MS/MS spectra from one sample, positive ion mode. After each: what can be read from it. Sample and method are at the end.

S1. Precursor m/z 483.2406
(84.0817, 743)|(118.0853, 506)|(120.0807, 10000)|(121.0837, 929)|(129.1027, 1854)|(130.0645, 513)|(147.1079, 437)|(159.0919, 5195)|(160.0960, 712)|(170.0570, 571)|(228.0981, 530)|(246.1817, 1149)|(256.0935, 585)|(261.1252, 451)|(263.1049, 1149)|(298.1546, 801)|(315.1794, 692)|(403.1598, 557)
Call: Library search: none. No confident formula. Small ions: 159.0919 C10H11N2+, 129.1027 C6H13N2O+. RT 3.9 min.

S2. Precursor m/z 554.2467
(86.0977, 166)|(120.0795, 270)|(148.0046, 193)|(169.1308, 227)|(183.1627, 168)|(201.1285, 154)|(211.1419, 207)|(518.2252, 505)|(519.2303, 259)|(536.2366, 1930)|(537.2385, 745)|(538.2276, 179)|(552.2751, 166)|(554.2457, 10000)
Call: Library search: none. No confident formula. Neutral losses: H2O to 536.2366, 2 H2O to 518.2252. RT 4.0 min.

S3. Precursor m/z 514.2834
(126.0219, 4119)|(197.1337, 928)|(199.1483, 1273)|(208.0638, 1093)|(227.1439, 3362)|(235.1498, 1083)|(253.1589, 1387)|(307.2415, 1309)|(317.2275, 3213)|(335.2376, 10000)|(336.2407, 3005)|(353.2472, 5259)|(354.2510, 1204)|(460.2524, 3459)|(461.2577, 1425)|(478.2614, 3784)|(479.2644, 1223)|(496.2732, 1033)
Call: [M+H]+ of C26H43NO7S, probably 7-oxo-taurodeoxycholate, CC(CCC(=O)NCCS(=O)(=O)O)C1CCC2C3C(=O)CC4CC(O)CCC4(C)C3CC(O)C12C. Likely class: Steroids and steroid derivatives. RT 4.1 min.
Candidates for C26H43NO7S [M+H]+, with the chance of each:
7-oxo-taurodeoxycholate, CC(CCC(=O)NCCS(=O)(=O)O)C1CCC2C3C(=O)CC4CC(O)CCC4(C)C3CC(O)C12C 0.70
not listed 0.30
Peaks:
126.0219: C2H8NO3S+
197.1337: C15H17+
199.1483: C15H19+
208.0638: C7H14NO4S+
227.1439: C16H19O+
253.1589: C18H21O+
307.2415: C23H31+
317.2275: C24H29+
335.2376: C24H31O+
353.2472: C24H33O2+
460.2524: C26H38NO4S+ loss of 3 H2O
478.2614: C26H40NO5S+ loss of 2 H2O
496.2732: C26H42NO6S+ loss of H2O

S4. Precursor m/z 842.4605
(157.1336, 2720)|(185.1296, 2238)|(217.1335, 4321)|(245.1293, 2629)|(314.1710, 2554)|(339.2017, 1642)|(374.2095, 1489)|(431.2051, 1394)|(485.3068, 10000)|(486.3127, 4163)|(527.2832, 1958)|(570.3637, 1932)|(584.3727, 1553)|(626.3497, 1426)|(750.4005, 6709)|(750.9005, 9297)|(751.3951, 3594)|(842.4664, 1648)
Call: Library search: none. No confident formula. Neutral losses: C3H9NO2 to 751.3951. Small ions: 157.1336 C8H17N2O+. RT 4.2 min.

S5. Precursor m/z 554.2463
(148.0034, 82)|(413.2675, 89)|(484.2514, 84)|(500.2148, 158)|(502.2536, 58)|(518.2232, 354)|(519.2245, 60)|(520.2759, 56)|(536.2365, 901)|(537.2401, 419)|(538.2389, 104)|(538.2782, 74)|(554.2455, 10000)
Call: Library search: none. No confident formula. Neutral losses: H2O to 536.2365, 3 H2O to 500.2148. RT 4.4 min.

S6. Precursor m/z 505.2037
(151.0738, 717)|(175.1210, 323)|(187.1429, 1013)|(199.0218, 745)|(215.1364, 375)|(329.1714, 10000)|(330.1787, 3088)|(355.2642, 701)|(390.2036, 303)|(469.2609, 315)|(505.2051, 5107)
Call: Likely formula C24H34O10 ([M+Na]+, ion C24H34NaO10+). RT 4.6 min.

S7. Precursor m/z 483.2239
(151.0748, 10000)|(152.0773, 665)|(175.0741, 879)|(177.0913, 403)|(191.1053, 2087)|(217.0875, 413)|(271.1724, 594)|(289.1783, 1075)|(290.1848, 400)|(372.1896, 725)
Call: Likely formula C24H34O10 ([M+H]+, ion C24H35O10+). This scan alone may not settle the call. RT 4.6 min.
Peaks:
151.0748: C9H11O2+
177.0913: C11H13O2+

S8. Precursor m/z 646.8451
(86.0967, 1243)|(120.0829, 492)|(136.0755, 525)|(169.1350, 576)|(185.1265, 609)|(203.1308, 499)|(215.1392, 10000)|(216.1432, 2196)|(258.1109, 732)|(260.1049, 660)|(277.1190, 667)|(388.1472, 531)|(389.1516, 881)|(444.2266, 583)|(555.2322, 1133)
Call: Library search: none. No confident formula. Small ions: 136.0755 C8H10NO+, 86.0967 C5H12N+. RT 4.7 min.

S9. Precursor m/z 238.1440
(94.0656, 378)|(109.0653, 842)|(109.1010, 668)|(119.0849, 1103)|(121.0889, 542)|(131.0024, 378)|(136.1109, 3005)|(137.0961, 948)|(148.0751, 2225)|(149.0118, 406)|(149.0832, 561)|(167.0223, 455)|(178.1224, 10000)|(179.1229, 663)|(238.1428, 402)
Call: Likely formula C13H19NO3 ([M+H]+, ion C13H20NO3+). RT 4.9 min.
Peaks:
109.0653: C7H9O+
109.1010: C8H13+
119.0849: C9H11+
137.0961: C9H13O+
148.0751: C9H10NO+ loss of C4H10O2
178.1224: C11H16NO+ loss of C2H4O2
238.1428: precursor

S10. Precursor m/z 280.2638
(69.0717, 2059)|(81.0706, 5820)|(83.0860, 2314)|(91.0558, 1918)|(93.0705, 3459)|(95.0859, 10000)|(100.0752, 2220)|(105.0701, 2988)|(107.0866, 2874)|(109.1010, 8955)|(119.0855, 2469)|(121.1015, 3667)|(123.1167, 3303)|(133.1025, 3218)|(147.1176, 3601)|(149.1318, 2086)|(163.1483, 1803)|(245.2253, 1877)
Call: A weak lead: FA 18:2 amide, C18H33NO, [M+H]+. RT 7.5 min.
Peaks:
81.0706: C6H9+
83.0860: C6H11+
93.0705: C7H9+
95.0859: C7H11+
100.0752: C5H10NO+
105.0701: C8H9+
107.0866: C8H11+
109.1010: C8H13+
119.0855: C9H11+
121.1015: C9H13+
123.1167: C9H15+
147.1176: C11H15+
149.1318: C11H17+
163.1483: C12H19+

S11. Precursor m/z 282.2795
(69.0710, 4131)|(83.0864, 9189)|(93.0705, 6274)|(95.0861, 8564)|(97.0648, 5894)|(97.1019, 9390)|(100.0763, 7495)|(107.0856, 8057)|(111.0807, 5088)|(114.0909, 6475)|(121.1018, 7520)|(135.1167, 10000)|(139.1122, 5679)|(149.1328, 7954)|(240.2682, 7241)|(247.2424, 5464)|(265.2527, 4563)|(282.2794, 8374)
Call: A weak lead: FA 18:1 amide, C18H35NO, [M+H]+. RT 8.0 min.
Peaks:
83.0864: C6H11+
93.0705: C7H9+
95.0861: C7H11+
97.0648: C6H9O+
97.1019: C7H13+
100.0763: C5H10NO+
107.0856: C8H11+
111.0807: C7H11O+
114.0909: C6H12NO+
121.1018: C9H13+
135.1167: C10H15+
139.1122: C9H15O+
149.1328: C11H17+
240.2682: C16H34N+ loss of C2H2O
247.2424: C18H31+ loss of H2O + NH3
265.2527: C18H33O+ loss of NH3
282.2794: precursor

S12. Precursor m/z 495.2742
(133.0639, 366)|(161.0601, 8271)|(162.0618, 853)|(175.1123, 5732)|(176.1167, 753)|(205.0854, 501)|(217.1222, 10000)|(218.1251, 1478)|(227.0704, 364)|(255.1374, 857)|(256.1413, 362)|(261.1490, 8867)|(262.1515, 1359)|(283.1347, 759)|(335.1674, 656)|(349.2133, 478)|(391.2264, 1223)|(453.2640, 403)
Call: Ion formula probably C30H39O6+. RT 8.2 min.
Peaks:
161.0601: C10H9O2+
175.1123: C12H15O+
205.0854: C12H13O3+
217.1222: C14H17O2+
255.1374: C17H19O2+
261.1490: C16H21O3+
391.2264: C26H31O3+
453.2640: C28H37O5+ loss of C2H2O

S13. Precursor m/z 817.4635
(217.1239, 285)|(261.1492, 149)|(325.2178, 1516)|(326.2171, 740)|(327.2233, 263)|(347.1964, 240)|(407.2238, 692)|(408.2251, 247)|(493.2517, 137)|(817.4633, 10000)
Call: Ion formula probably C50H66NaO8+. This scan alone may not settle the call. RT 8.2 min.

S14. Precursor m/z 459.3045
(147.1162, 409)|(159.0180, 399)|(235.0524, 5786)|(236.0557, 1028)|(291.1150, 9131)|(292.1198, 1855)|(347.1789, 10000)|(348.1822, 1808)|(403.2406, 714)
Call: Likely formula C28H43O3P ([M+H]+, ion C28H44O3P+). Likely class: Benzene and substituted derivatives. RT 9.4 min.
Candidates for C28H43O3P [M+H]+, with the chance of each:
bis(2,4-ditert-butylphenyl) hydrogen phosphite, CC(C)(C)c1ccc(OP(O)Oc2ccc(C(C)(C)C)cc2C(C)(C)C)c(C(C)(C)C)c1 0.49
bis(3,5-ditert-butylphenyl) hydrogen phosphite, CC(C)(C)c1cc(OP(O)Oc2cc(C(C)(C)C)cc(C(C)(C)C)c2)cc(C(C)(C)C)c1 0.03
bis(3,4-ditert-butylphenyl) hydrogen phosphite, CC(C)(C)c1ccc(OP(O)Oc2ccc(C(C)(C)C)c(C(C)(C)C)c2)cc1C(C)(C)C 0.03
not listed 0.45
Peaks:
147.1162: C11H15+
235.0524: C12H12O3P+
291.1150: C16H20O3P+
403.2406: C24H36O3P+ loss of C4H8

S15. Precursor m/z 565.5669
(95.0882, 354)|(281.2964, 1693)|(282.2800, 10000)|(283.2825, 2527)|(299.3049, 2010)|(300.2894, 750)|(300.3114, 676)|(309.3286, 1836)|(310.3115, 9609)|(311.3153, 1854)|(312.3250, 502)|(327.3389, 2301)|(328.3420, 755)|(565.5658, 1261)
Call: Likely N-[2-(hexadecanoylamino)ethyl]octadecanamide, CCCCCCCCCCCCCCCCCC(=O)NCCNC(=O)CCCCCCCCCCCCCCC or a close isomer (C36H72N2O2, [M+H]+). RT 9.5 min.
Candidates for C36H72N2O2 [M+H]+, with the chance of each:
N-[2-(hexadecanoylamino)ethyl]octadecanamide, CCCCCCCCCCCCCCCCCC(=O)NCCNC(=O)CCCCCCCCCCCCCCC 0.73
not listed 0.27
Peaks:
281.2964: C18H37N2+
282.2800: C18H36NO+
300.2894: C18H38NO2+
310.3115: C20H40NO+
565.5658: precursor

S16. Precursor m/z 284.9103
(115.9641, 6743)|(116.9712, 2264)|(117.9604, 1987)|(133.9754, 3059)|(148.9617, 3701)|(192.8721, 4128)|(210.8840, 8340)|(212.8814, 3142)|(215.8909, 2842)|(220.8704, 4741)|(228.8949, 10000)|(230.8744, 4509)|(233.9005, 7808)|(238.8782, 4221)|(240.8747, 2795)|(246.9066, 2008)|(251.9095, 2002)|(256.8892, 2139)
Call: Reads as inorganic or metal-containing ion. RT 10.6 min.

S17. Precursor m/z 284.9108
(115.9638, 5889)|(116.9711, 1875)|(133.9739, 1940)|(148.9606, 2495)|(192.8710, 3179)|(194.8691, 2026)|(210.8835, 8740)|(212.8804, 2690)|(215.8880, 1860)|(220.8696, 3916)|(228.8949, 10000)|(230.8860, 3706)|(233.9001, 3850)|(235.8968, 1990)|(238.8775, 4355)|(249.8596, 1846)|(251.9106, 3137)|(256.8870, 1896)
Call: Reads as inorganic or metal-containing ion. RT 11.1 min.

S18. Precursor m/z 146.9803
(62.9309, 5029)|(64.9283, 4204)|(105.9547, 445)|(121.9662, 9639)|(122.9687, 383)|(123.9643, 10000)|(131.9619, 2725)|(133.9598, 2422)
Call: Reads as inorganic or metal-containing ion. RT 12.1 min.

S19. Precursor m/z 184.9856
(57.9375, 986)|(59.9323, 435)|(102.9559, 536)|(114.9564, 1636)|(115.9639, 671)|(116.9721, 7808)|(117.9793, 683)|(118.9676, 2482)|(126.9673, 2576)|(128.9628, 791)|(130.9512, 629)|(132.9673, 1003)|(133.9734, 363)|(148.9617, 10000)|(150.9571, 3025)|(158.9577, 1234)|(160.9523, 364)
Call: Reads as inorganic or metal-containing ion. RT 12.2 min.

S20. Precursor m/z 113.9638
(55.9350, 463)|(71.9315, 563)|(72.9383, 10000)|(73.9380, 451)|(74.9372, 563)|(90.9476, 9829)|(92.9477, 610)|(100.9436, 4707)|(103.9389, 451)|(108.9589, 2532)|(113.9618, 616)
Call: Reads as inorganic or metal-containing ion. RT 12.3 min.

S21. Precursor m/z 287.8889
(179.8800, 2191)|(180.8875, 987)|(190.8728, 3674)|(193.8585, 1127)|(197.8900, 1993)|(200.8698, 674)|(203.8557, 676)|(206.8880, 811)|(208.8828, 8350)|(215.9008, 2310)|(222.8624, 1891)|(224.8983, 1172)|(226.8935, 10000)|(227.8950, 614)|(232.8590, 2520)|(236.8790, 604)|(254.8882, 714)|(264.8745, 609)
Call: Reads as inorganic or metal-containing ion. RT 12.3 min.

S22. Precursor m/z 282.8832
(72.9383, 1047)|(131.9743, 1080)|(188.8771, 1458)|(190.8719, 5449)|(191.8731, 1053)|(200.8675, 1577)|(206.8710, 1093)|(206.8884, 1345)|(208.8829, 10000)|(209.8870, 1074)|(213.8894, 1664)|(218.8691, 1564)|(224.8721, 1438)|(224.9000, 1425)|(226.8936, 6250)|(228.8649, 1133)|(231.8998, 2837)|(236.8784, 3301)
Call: Reads as inorganic or metal-containing ion. RT 12.3 min.

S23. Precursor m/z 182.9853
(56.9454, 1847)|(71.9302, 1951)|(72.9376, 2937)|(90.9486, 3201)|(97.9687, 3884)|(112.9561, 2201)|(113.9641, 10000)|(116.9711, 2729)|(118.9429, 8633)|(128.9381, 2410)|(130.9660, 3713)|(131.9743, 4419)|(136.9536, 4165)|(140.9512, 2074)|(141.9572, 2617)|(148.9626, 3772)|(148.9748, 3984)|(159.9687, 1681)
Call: Reads as inorganic or metal-containing ion. RT 12.3 min.

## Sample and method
Sample origin: Mus musculus
Acquired on: impact
Study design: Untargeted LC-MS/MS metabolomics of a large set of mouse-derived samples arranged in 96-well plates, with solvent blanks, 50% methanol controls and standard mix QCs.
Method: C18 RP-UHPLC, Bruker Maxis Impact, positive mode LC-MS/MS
